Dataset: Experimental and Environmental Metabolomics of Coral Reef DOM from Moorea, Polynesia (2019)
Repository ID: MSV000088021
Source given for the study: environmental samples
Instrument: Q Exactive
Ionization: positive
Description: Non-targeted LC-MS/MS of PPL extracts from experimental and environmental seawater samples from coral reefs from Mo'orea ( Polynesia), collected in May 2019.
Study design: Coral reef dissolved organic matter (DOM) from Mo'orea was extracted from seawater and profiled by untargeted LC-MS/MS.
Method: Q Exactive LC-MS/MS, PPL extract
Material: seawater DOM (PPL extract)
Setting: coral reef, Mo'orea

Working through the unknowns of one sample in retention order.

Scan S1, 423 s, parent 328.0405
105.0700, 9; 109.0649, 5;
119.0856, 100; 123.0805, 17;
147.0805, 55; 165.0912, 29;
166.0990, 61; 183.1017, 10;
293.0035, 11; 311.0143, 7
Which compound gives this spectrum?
Ranked ion formulas (unconfirmed): C14H15ClNO4S+, score 0.39. Precursor loses H2O + NH3 to 293.0035. Low-mass fragments fit 123.0805 C8H11O+, 119.0856 C9H11+, 109.0649 C7H9O+, 105.0700 C8H9+.

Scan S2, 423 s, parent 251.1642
83.0493, 25 = C5H7O+; 123.0805, 20 = C8H11O+;
149.0962, 52 = C10H13O+; 151.0755, 21 = C9H11O2+;
191.1065, 28 = C12H15O2+; 207.1379, 24 = C13H19O2+;
215.1431, 21 = C15H19O+; 233.1174, 100;
233.1529, 42 = C15H21O2+; 251.1644, 22 = C15H23O3+ precursor
What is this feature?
Likely formula C15H22O3 ([M+H]+, ion C15H23O3+). Estimated probability 1.00.
Possible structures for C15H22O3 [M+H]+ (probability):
2-cis,4-trans-xanthoxin, CC(C=CC12OC1(C)CC(O)CC2(C)C)=CC=O: 0.12
CC(C)=C1C(=O)CC2(C)C3CCC(C)C(O)(O3)C12: 0.05
CC1COC23CCC(=O)C1C2(C)C(C)CC(=O)C3: 0.04
Cladosacid, CC(=CC(=O)O)CCC1C(C)=CC(=O)CC1(C)C: 0.03
not listed: 0.76

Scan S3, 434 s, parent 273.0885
98.9842, 7 = H4O4P+; 107.0492, 5 = C7H7O+;
115.0543, 7 = C9H7+; 117.0699, 14 = C9H9+;
175.0156, 58 = C6H8O4P+; 187.0155, 73 = C7H8O4P+;
197.0362, 3; 205.0262, 8 = C7H10O5P+;
215.0469, 100 = C9H12O4P+; 273.0880, 3 = C12H18O5P+ precursor
Which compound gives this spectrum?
Tentative composition C12H18O5P+. Estimated probability 0.78.

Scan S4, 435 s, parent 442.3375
87.0441, 8 = C4H7O2+; 89.0598, 43 = C4H9O2+;
99.0441, 100 = C5H7O2+; 99.0805, 10 = C6H11O+;
115.0754, 10 = C6H11O2+; 117.0910, 53 = C6H13O2+;
133.0860, 26 = C6H13O3+; 175.1329, 25 = C9H19O3+;
177.1123, 7 = C8H17O4+; 233.1750, 9 = C12H25O4+
Identity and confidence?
[M+NH4]+ of C21H44O8; a weak lead is PPG (7), CC(O)COC(C)COC(C)COC(C)COC(C)COC(C)COC(C)CO or something close to it. Estimated probability 0.56.

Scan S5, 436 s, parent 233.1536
145.1013, 24 = C11H13+; 151.0325, 27;
173.1327, 33 = C13H17+; 175.1119, 31 = C12H15O+;
187.0752, 21; 191.1429, 23 = C13H19O+;
215.0704, 67; 215.1057, 21;
215.1433, 29 = C15H19O+; 233.1537, 100 = C15H21O2+ precursor
Annotation?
Composition C15H21O2+; not identified further. Estimated probability 1.00.

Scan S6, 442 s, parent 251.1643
99.0442, 37 = C5H7O2+; 135.0805, 38 = C9H11O+;
145.1013, 41 = C11H13+; 157.1014, 40 = C12H13+;
175.1120, 52 = C12H15O+; 215.1075, 42;
215.1431, 48 = C15H19O+; 233.1176, 64;
233.1540, 100 = C15H21O2+; 251.1645, 90 = C15H23O3+ precursor
Identity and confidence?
Likely formula C15H22O3 ([M+H]+, ion C15H23O3+). Estimated probability 0.87.

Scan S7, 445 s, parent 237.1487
137.0963, 29 = C9H13O+; 153.0911, 25 = C9H13O2+;
159.1171, 26 = C12H15+; 175.1120, 25 = C12H15O+;
177.1275, 26 = C12H17O+; 179.1068, 49 = C11H15O2+;
199.0966, 81; 209.1537, 24 = C13H21O2+;
219.1382, 51 = C14H19O2+; 237.1487, 100 = C14H21O3+ precursor
Which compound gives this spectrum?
Composition C14H21O3+; not identified further. Estimated probability 1.00.

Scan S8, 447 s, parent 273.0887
98.9842, 7 = H4O4P+; 107.0492, 5 = C7H7O+;
115.0543, 7 = C9H7+; 117.0699, 14 = C9H9+;
175.0155, 59 = C6H8O4P+; 187.0155, 74 = C7H8O4P+;
197.0361, 4; 205.0262, 7 = C7H10O5P+;
215.0468, 100 = C9H12O4P+; 273.0890, 5 = C12H18O5P+ precursor
Best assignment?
Tentative composition C12H18O5P+. Estimated probability 0.78.

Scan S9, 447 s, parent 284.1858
99.0441, 39 = C5H7O2+; 105.0335, 30 = C7H5O+;
161.1323, 20 = C12H17+; 163.0755, 100;
203.1438, 14 = C14H19O+; 207.1379, 23 = C13H19O2+;
221.1539, 19 = C14H21O2+; 231.1380, 24 = C15H19O2+;
249.1485, 64 = C15H21O3+; 267.1593, 41 = C15H23O4+
Which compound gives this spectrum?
Likely formula C15H22O4 ([M+NH4]+, ion C15H26NO4+). Estimated probability 0.99.

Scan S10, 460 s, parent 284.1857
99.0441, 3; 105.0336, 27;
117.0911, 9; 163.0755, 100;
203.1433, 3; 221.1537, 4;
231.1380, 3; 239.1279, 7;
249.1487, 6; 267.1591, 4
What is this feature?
Likely formula C15H22O4 ([M+NH4]+, ion C15H26NO4+). Some main peaks are unassigned, so the spectrum may be mixed.

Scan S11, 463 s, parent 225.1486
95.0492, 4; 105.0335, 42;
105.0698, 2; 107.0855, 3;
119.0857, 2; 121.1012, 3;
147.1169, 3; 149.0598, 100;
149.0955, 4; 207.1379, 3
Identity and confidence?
Likely formula C13H20O3 ([M+H]+, ion C13H21O3+). Some main peaks are unassigned, so the spectrum may be mixed.

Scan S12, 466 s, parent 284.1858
95.0492, 20 = C6H7O+; 105.0336, 20 = C7H5O+;
113.0599, 21 = C6H9O2+; 163.0754, 100;
203.1432, 21 = C14H19O+; 221.1538, 34 = C14H21O2+;
231.1382, 34 = C15H19O2+; 249.1487, 65 = C15H21O3+;
266.1843, 31; 267.1592, 43 = C15H23O4+
Which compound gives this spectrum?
Likely formula C15H22O4 ([M+NH4]+, ion C15H26NO4+). Estimated probability 0.98.

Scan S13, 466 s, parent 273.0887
81.0700, 10 = C6H9+; 95.0491, 9 = C6H7O+;
95.0856, 11 = C7H11+; 99.0805, 22 = C6H11O+;
109.1013, 8 = C8H13+; 117.0698, 11 = C9H9+;
175.0156, 97 = C6H8O4P+; 187.0157, 52 = C7H8O4P+;
215.0469, 100 = C9H12O4P+; 255.1367, 9
What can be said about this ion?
Tentative composition C12H18O5P+. This scan alone may not settle the call. Estimated probability 0.76.

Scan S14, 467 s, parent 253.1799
119.0856, 38 = C9H11+; 151.0754, 100 = C9H11O2+;
157.1013, 38 = C12H13+; 159.1169, 90 = C12H15+;
173.1326, 78 = C13H17+; 179.0703, 56;
199.1481, 46 = C15H19+; 217.1589, 51 = C15H21O+;
235.1330, 92; 235.1696, 42 = C15H23O2+
Annotation?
Likely formula C15H24O3 ([M+H]+, ion C15H25O3+). Estimated probability 0.82.

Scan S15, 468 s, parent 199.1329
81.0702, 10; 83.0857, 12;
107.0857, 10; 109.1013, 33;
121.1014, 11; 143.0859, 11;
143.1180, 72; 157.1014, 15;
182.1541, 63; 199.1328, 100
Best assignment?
Likely formula C11H18O3 ([M+H]+, ion C11H19O3+).
